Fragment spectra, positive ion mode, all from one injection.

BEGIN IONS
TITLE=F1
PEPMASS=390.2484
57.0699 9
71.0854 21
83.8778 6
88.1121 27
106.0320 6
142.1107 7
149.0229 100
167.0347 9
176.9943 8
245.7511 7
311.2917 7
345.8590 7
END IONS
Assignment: Tentative composition C19H36NO7+. This ion alone may not settle the call. Retention 6.0 min. CE 30.
Peaks:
149.0229: C8H5O3+
88.1121: C5H14N+
71.0854: C5H11+
57.0699: C4H9+

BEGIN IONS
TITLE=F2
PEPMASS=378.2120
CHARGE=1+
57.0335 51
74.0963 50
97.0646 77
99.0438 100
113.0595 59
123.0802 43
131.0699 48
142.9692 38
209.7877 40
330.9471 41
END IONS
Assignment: Tentative composition C17H32NO8+. A better scan would help confirm this. Retention 6.0 min. CE 30.
Peaks:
131.0699: C6H11O3+
123.0802: C8H11O+
113.0595: C6H9O2+
99.0438: C5H7O2+
97.0646: C6H9O+
57.0335: C3H5O+

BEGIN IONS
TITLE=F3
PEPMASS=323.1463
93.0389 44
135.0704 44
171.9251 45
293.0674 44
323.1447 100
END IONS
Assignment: Tentative composition C15H24NaO6+. This ion alone may not settle the call. Some main peaks are unassigned, so the spectrum may be mixed. Retention 6.0 min. CE 30.

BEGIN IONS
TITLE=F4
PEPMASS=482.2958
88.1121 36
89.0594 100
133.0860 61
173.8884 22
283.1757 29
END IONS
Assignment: Composition C22H44NO10+; not identified further. A better scan would help confirm this. The spectrum may be mixed. Retention 6.0 min. CE 30.
Peaks:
133.0860: C6H13O3+
89.0594: C4H9O2+
88.1121: C5H14N+

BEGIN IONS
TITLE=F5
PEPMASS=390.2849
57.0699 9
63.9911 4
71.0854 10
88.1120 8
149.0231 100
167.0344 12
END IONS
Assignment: Tentative composition C20H40NO6+. This ion alone may not settle the call. The spectrum may be mixed. Retention 6.0 min. CE 30.
Peaks:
167.0344: C8H7O4+
149.0231: C8H5O3+
88.1120: C5H14N+
71.0854: C5H11+
57.0699: C4H9+

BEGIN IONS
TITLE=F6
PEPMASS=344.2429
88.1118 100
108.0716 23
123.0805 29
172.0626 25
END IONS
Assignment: Tentative composition C18H34NO5+. A better scan would help confirm this. The spectrum may be mixed. Retention 6.0 min. CE 30.
Peaks:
123.0805: C8H11O+
88.1118: C5H14N+

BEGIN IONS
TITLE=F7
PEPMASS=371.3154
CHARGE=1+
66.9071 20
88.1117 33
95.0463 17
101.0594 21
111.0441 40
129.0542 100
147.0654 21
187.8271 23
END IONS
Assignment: [M+H]+ of C22H42O4, probably Di(2-ethylhexyl) adipate, CCCCC(CC)COC(=O)CCCCC(=O)OCC(CC)CCCC. Retention 6.0 min. CE 30.
Peaks:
147.0654: C6H11O4+
129.0542: C6H9O3+
111.0441: C6H7O2+
101.0594: C5H9O2+
Chance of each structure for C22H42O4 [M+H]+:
Di(2-ethylhexyl) adipate, CCCCC(CC)COC(=O)CCCCC(=O)OCC(CC)CCCC: 0.72
Dioctyl adipate, CCCCCCCCOC(=O)CCCCC(=O)OCCCCCCCC: 0.07
not listed: 0.21

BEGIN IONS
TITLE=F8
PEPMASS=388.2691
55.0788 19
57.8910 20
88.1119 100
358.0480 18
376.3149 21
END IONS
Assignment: Tentative composition C20H38NO6+. A better scan would help confirm this. The spectrum may be mixed. Retention 6.0 min. CE 30.
Peaks:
88.1119: C5H14N+

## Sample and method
Source: Caenorhabditis elegans
MS platform: Thermo Orbitrap ID-X Tribrid
Medium: NGM plates with OP50, 51 mM NaCl
Material: whole worms (day 1 adults)
Method: positive mode lipidomics, C18
Time: day 1 adult
Genotype: osm-8(dr170) mutant
Sample metadata: sample source: C.Elegans tissue
Project: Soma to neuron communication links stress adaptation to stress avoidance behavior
